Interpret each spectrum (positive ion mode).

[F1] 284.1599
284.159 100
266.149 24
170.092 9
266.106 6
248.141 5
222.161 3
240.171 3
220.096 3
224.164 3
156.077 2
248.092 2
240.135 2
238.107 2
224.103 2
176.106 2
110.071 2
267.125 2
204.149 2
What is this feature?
Low-mass fragments fit 170.092 C7H12N3O2+, 156.077 C6H10N3O2+, 110.071 C5H8N3+. Retention time: 215 s.

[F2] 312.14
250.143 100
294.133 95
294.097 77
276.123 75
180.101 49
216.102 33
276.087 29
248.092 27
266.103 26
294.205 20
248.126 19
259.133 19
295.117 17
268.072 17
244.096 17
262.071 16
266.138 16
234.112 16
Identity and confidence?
No confident match or formula. Retention time: 210 s.

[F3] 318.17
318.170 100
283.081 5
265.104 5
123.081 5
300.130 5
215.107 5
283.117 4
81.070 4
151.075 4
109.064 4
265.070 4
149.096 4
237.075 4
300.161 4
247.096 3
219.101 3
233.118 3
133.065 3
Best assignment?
Low-mass fragments fit 123.081 C8H11O+, 81.070 C6H9+. Retention time: 190 s.

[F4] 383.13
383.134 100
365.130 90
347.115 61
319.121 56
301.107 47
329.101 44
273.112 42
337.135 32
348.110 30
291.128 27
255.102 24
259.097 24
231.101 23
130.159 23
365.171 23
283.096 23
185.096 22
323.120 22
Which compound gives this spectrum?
Probably not a sample metabolite as such: calcium adduct ion, CaC18H28O4Cl+. Retention time: 181 s.

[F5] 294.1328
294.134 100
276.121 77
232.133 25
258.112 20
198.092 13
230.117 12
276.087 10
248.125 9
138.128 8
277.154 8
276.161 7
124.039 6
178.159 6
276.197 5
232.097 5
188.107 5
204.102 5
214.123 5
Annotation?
Low-mass fragments fit 138.128 C9H16N+, 124.039 C6H6NO2+. Retention time: 183 s.

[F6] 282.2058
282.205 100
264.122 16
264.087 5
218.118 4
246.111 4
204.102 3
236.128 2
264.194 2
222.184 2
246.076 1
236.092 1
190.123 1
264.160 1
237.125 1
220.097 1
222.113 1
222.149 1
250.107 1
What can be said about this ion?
No annotation. Retention time: 193 s.

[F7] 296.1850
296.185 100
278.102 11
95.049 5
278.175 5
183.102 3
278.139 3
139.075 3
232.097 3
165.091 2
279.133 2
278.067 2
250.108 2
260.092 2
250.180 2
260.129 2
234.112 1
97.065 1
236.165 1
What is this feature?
Low-mass fragments fit 97.065 C6H9O+, 95.049 C6H7O+. Retention time: 179 s.

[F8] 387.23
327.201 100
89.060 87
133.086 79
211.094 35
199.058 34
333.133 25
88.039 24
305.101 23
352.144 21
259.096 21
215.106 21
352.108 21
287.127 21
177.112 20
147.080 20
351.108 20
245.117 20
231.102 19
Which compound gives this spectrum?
Low-mass fragments fit 133.086 C6H13O3+, 89.060 C4H9O2+, 88.039 C3H6NO2+. Possible markers: 133.086 (polyethylene glycol unit), 89.060 (polyethylene glycol unit). Retention time: 217 s.

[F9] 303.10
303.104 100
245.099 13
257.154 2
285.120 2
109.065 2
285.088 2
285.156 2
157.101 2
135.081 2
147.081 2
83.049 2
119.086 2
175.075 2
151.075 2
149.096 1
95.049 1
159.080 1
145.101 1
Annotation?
Low-mass fragments fit 157.101 C12H13+, 145.101 C11H13+, 135.081 C9H11O+, 119.086 C9H11+, 109.065 C7H9O+, 95.049 C6H7O+, 83.049 C5H7O+. Retention time: 212 s.

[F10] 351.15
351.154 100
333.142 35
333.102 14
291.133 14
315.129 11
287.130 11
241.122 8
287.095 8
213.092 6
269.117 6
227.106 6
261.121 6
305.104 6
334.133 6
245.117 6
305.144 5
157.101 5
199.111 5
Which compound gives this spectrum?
Low-mass fragments fit 157.101 C12H13+. Retention time: 196 s.

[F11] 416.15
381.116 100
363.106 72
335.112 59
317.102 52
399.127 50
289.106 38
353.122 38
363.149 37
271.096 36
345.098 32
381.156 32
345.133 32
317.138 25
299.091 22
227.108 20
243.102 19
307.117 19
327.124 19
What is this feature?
No annotation. Retention time: 193 s.

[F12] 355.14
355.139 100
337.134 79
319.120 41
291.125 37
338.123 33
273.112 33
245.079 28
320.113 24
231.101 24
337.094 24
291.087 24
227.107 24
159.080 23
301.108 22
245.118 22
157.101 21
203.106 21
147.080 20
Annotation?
Low-mass fragments fit 157.101 C12H13+. Retention time: 190 s.

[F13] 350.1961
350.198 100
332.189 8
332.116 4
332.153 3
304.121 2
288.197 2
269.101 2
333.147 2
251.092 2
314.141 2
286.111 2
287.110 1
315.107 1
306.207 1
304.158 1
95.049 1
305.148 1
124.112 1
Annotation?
Low-mass fragments fit 124.112 C8H14N+, 95.049 C6H7O+. Retention time: 188 s.

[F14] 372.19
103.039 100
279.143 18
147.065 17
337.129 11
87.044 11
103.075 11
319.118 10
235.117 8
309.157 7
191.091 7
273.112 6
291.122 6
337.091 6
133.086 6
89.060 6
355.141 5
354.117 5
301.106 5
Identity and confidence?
Low-mass fragments fit 133.086 C6H13O3+, 103.075 C5H11O2+, 103.039 C4H7O3+, 89.060 C4H9O2+, 87.044 C4H7O2+. Retention time: 212 s.

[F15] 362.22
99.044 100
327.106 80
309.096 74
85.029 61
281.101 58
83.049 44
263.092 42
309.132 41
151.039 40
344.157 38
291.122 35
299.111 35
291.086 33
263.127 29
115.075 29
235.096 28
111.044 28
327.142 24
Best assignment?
Low-mass fragments fit 115.075 C6H11O2+, 111.044 C6H7O2+, 99.044 C5H7O2+, 85.029 C4H5O2+, 83.049 C5H7O+. Retention time: 186 s.

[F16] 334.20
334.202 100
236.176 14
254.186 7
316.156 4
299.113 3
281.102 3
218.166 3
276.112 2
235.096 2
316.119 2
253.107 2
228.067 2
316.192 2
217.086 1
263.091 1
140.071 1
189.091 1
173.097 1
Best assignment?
Low-mass fragments fit 140.071 C7H10NO2+. Retention time: 189 s.

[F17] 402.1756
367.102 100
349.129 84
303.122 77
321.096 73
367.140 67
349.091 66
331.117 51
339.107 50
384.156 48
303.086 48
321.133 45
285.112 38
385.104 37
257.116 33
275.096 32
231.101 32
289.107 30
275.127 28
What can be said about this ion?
Unknown. Retention time: 193 s.

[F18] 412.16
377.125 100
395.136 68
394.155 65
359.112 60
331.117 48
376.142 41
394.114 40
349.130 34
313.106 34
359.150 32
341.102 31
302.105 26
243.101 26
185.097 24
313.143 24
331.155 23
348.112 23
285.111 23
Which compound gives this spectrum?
No annotation. Retention time: 201 s.

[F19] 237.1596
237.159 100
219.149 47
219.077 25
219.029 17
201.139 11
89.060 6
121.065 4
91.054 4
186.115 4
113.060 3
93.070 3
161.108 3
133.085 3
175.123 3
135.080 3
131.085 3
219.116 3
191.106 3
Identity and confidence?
Low-mass fragments fit 161.108 C10H13N2+, 131.085 C10H11+, 121.065 C8H9O+, 113.060 C6H9O2+, 93.070 C7H9+, 91.054 C7H7+, 89.060 C4H9O2+. Retention time: 180 s.

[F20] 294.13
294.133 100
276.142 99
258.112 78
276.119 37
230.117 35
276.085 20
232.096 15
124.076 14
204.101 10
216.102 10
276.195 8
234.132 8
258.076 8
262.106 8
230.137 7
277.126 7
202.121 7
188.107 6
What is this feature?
Low-mass fragments fit 124.076 C7H10NO+. Retention time: 210 s.

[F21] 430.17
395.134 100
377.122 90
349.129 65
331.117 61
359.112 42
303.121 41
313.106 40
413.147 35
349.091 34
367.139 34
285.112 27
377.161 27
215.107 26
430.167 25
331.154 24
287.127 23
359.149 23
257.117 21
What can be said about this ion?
Unknown. Retention time: 216 s.

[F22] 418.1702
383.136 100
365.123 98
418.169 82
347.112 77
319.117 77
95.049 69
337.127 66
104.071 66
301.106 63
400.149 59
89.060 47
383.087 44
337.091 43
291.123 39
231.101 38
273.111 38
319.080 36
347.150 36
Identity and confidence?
Low-mass fragments fit 104.071 C4H10NO2+, 95.049 C6H7O+, 89.060 C4H9O2+. Possible markers: 89.060 (polyethylene glycol unit). Retention time: 204 s.

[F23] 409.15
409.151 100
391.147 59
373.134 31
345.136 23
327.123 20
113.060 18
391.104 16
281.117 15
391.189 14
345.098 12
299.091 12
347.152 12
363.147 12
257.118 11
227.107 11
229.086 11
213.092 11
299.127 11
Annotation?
Low-mass fragments fit 113.060 C6H9O2+. Retention time: 199 s.

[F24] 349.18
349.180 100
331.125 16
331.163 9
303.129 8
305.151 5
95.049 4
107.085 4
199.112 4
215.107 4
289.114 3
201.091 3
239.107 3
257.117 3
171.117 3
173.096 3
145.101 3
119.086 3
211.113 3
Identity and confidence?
Low-mass fragments fit 171.117 C13H15+, 145.101 C11H13+, 119.086 C9H11+, 107.085 C8H11+, 95.049 C6H7O+. Retention time: 203 s.

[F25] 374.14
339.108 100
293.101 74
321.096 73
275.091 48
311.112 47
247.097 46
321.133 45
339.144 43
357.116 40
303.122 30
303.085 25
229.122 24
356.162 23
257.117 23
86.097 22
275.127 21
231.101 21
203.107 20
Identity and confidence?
Probably not a sample metabolite as such: calcium adduct ion, CaC16H29NO4Cl+. Retention time: 189 s.

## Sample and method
Source given for the study: environmental samples
MS platform: Q Exactive
Sample: material: coral reef seawater dissolved organic matter; extract: PPL solid phase extraction; setting: coral reef
Title: Coral Reef DOM - HRAMP
